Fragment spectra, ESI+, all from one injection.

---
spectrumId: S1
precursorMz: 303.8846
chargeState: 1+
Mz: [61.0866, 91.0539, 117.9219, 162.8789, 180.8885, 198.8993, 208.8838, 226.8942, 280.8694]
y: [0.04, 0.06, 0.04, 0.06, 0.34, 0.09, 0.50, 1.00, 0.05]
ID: Likely inorganic or metal-containing ion. RT = 33 s

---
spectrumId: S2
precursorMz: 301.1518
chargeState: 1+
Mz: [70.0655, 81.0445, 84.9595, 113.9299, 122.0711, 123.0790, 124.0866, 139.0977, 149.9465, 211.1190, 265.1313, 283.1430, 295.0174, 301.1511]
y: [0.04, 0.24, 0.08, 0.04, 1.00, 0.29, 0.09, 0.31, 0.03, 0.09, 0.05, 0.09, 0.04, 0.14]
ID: C12H21N4O5+; most likely C12H20N4O5 as [M+H]+. No structure assigned. A better scan would help confirm this. RT = 43 s.
Annotated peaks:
m/z 301.1511 precursor
m/z 211.1190 C9H15N4O2+ (loss of C3H6O3)
m/z 139.0977 C6H11N4+
m/z 124.0866 C6H10N3+
m/z 123.0790 C6H9N3+•
m/z 122.0711 C6H8N3+
m/z 81.0445 C4H5N2+

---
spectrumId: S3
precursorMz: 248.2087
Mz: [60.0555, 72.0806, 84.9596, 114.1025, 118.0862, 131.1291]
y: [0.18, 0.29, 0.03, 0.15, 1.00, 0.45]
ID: Formula candidates: C10H26N5O2+ (score 0.64, explains 84%). If right, neutral C10H25N5O2, [M+H]+. If C10H26N5O2+: main product ions: 131.1291 C5H15N4+, 118.0862 C5H12NO2+, 114.1025 C5H12N3+, 72.0806 C4H10N+. RT = 43 s

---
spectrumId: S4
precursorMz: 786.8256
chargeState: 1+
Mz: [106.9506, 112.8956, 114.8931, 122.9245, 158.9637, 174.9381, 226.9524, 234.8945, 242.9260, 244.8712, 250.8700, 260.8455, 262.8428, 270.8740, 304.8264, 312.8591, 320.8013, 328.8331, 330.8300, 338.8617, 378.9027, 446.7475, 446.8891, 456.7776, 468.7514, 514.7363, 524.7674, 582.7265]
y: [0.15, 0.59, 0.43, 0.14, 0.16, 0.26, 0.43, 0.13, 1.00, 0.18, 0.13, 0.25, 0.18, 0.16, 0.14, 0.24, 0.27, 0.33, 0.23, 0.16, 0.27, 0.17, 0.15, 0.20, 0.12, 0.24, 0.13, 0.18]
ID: Probably not a sample metabolite as such: salt cluster ion, C11H7O18F6Na9K+. A better scan would help confirm this. RT = 47 s

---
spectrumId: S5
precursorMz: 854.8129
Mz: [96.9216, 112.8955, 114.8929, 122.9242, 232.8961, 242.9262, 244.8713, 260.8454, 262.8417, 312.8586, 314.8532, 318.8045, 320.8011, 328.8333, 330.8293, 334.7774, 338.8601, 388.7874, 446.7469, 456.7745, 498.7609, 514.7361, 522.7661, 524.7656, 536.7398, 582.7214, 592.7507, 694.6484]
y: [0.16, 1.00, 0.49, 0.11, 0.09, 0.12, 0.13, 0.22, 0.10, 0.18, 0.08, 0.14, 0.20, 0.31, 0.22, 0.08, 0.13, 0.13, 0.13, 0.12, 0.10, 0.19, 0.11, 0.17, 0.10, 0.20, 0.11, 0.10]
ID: Probably not a sample metabolite as such: salt cluster ion, C12H12O24Na12K+. A better scan would help confirm this. RT = 47 s

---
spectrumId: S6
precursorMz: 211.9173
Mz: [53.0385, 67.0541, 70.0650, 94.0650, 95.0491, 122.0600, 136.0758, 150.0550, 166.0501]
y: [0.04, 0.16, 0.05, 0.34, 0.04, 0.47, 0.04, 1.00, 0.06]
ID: Probably not a sample metabolite as such: iron adduct ion, FeC3H5O5Cl+. A better scan would help confirm this. RT = 52 s

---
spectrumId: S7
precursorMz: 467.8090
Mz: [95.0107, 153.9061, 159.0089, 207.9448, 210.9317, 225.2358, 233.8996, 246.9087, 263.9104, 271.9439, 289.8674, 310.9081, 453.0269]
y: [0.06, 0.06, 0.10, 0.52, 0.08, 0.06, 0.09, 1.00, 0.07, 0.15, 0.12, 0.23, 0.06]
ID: Likely inorganic or metal-containing ion. RT = 52 s

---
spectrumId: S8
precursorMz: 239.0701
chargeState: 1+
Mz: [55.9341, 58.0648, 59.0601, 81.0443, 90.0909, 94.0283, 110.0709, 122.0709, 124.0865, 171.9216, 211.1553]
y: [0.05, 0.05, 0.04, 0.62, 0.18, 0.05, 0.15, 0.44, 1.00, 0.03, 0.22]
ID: Low-mass fragments fit 124.0865 C6H10N3+, 122.0709 C6H8N3+, 110.0709 C5H8N3+, 94.0283 C5H4NO+, 90.0909 C4H12NO+, 81.0443 C4H5N2+, 58.0648 C3H8N+. Formula candidates: C10H12ClN4O+ (score 0.38, explains 86%). RT = 52 s

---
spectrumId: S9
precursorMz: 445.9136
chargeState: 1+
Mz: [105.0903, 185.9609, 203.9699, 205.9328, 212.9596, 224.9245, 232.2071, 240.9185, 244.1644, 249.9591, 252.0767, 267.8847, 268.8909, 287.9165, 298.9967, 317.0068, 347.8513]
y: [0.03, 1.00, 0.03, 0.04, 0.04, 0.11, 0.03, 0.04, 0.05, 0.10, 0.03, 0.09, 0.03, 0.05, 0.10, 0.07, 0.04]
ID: Likely inorganic or metal-containing ion. RT = 52 s

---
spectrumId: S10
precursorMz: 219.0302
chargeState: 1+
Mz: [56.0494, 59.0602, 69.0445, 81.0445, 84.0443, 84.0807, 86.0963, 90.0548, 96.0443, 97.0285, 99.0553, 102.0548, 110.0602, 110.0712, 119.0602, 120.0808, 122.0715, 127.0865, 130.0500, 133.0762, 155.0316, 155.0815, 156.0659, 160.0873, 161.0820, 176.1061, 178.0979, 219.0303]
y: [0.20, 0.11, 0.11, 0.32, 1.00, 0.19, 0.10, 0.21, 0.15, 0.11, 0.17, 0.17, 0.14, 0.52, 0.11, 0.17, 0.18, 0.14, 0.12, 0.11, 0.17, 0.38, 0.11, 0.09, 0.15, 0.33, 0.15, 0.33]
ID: Low-mass fragments fit 119.0602 C7H7N2+, 97.0285 C5H5O2+, 81.0445 C4H5N2+. RT = 53 s

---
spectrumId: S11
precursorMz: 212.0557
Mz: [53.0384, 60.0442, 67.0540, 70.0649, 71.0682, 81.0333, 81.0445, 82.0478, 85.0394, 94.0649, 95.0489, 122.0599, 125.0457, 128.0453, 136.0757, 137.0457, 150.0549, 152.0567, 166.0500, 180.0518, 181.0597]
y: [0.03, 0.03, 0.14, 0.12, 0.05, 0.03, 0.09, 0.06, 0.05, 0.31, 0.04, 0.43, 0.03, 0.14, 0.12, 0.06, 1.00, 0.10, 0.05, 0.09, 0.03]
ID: C9H10NO5+; most likely C9H9NO5 as [M+H]+. No structure assigned. RT = 53 s.
Annotated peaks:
m/z 166.0500 C8H8NO3+ (loss of CH2O2)
m/z 150.0549 C8H8NO2+ (loss of CH2O3)
m/z 122.0599 C7H8NO+ (loss of C2H2O4)
m/z 95.0489 C6H7O+
m/z 94.0649 C6H8N+
m/z 67.0540 C5H7+

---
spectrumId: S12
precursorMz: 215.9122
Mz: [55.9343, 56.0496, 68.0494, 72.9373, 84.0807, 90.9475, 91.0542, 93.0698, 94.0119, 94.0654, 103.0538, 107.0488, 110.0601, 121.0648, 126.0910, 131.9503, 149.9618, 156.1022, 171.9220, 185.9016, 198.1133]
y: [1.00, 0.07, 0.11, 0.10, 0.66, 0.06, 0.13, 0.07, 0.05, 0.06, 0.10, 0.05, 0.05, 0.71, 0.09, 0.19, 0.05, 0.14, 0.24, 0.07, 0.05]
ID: Likely inorganic or metal-containing ion. RT = 59 s

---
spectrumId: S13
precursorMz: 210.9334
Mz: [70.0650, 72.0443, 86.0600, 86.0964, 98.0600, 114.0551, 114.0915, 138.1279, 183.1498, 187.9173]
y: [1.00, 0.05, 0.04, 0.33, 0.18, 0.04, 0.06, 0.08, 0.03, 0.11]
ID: Not annotated. RT = 61 s

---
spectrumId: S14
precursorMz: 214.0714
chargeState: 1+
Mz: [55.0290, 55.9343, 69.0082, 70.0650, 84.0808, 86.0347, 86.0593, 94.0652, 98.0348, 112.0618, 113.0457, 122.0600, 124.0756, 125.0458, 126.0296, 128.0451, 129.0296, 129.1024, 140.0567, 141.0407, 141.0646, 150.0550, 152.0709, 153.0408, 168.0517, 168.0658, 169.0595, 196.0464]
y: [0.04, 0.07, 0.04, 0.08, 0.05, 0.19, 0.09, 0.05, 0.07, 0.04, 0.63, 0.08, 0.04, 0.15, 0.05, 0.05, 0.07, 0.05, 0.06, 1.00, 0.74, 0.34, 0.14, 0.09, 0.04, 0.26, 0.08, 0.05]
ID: C9H12NO5+; most likely C9H11NO5 as [M+H]+. No structure assigned. RT = 65 s

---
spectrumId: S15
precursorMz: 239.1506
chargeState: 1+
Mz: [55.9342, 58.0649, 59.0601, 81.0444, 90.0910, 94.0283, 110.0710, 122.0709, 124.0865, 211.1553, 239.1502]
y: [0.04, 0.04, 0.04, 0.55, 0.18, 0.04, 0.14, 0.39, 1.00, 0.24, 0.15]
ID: C11H19N4O2+; most likely C11H18N4O2 as [M+H]+. No structure assigned. RT = 68 s.
Structure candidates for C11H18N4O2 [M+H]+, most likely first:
Cc1ncc(CN(C=O)C(C)CCO)c(N)n1 (in silico) 0.07
CCC(CO)N(C=O)Cc1cnc(C)nc1N (in silico) 0.05
something else 0.88
Annotated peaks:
m/z 239.1502 precursor
m/z 211.1553 C10H19N4O+ (loss of CO)
m/z 124.0865 C6H10N3+
m/z 122.0709 C6H8N3+
m/z 110.0710 C5H8N3+
m/z 90.0910 C4H12NO+
m/z 81.0444 C4H5N2+

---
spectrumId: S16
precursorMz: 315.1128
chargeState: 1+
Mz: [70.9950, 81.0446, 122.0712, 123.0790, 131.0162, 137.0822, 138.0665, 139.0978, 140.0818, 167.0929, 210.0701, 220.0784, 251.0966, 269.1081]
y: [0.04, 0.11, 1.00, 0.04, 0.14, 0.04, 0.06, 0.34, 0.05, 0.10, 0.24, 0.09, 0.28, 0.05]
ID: Best ion formula, uncertain: C12H19N4O4S+. RT = 68 s.
Structure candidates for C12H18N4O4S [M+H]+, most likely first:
CC(=C(CCO)S(=O)O)N(C=O)Cc1cnc(C)nc1N 0.12
something else 0.88
Annotated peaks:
m/z 251.0966 C11H15N4OS+ (loss of CH2O2 + H2O)
m/z 210.0701 C9H12N3OS+
m/z 167.0929 C7H11N4O+
m/z 140.0818 C6H10N3O+
m/z 139.0978 C6H11N4+
m/z 138.0665 C6H8N3O+
m/z 131.0162 C5H7O2S+
m/z 122.0712 C6H8N3+
m/z 81.0446 C4H5N2+
m/z 70.9950 C3H3S+

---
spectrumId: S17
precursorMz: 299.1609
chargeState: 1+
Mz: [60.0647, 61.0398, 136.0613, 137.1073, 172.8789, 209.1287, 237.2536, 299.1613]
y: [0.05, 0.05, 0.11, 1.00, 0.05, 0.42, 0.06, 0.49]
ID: Best ion formula, uncertain: C14H23N2O5+. Another ion of the same compound would help confirm this. RT = 68 s.
Annotated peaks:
m/z 299.1613 precursor
m/z 209.1287 C11H17N2O2+ (loss of C3H6O3)
m/z 137.1073 C8H13N2+

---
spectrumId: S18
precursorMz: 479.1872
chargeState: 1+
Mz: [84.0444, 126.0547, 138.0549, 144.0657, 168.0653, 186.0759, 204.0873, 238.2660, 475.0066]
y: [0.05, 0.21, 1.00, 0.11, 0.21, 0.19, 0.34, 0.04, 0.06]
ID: Likely (NAG)(NAM)-None, CC(=O)NC1C(OC2C(CO)OC(O)C(NC(C)=O)C2OC(C)C(=O)O)OC(CO)C(O)C1O or a close isomer (C19H32N2O13, [M+H-H2O]+). Class: Organooxygen compounds. RT = 69 s.
Structure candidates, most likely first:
(NAG)(NAM)-None, CC(=O)NC1C(OC2C(CO)OC(O)C(NC(C)=O)C2OC(C)C(=O)O)OC(CO)C(O)C1O as [M+H-H2O]+ 0.48
(NAG)(anNAM)-None, CC(=O)NC1C(OC2C3COC(O3)C(NC(C)=O)C2OC(C)C(=O)O)OC(CO)C(O)C1O as [M+H]+ 0.07
beta-MurNAc-(1->4)-GlcpNAc, CC(=O)NC1C(O)OC(CO)C(OC2OC(CO)C(O)C(OC(C)C(=O)O)C2NC(C)=O)C1O as [M+H-H2O]+ 0.07
CC(=O)NC1C(OC(=O)C(C)OC2C(O)C(CO)OC(O)C2NC(C)=O)OC(CO)C(O)C1O as [M+H-H2O]+ 0.03
something else 0.35
Annotated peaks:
m/z 204.0873 C8H14NO5+
m/z 186.0759 C8H12NO4+
m/z 168.0653 C8H10NO3+
m/z 144.0657 C6H10NO3+
m/z 138.0549 C7H8NO2+
m/z 126.0547 C6H8NO2+
m/z 84.0444 C4H6NO+

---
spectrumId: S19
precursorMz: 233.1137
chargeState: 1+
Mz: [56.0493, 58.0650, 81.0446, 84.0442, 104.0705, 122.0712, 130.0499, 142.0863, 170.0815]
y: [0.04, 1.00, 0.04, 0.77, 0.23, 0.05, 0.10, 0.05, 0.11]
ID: Likely gamma-Glutamyl-2-aminobutyric acid, CCC(NC(=O)CCC(N)C(=O)O)C(=O)O (C9H16N2O5, [M+H]+). Class: Carboxylic acids and derivatives. RT = 70 s.
Structure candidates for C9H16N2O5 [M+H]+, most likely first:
gamma-Glutamyl-2-aminobutyric acid, CCC(NC(=O)CCC(N)C(=O)O)C(=O)O 0.83
something else 0.17
Annotated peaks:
m/z 170.0815 C8H12NO3+ (loss of CH5NO2)
m/z 142.0863 C7H12NO2+ (loss of C2H5NO3)
m/z 130.0499 C5H8NO3+
m/z 104.0705 C4H10NO2+
m/z 84.0442 C4H6NO+
m/z 81.0446 C4H5N2+
m/z 58.0650 C3H8N+

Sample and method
Species: Escherichia coli
Instrument: Orbitrap ID-X
Preparation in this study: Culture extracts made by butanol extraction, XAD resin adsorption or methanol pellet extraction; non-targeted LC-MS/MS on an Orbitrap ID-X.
Method: Orbitrap ID-X LC-MS/MS
Extract: butanol
Data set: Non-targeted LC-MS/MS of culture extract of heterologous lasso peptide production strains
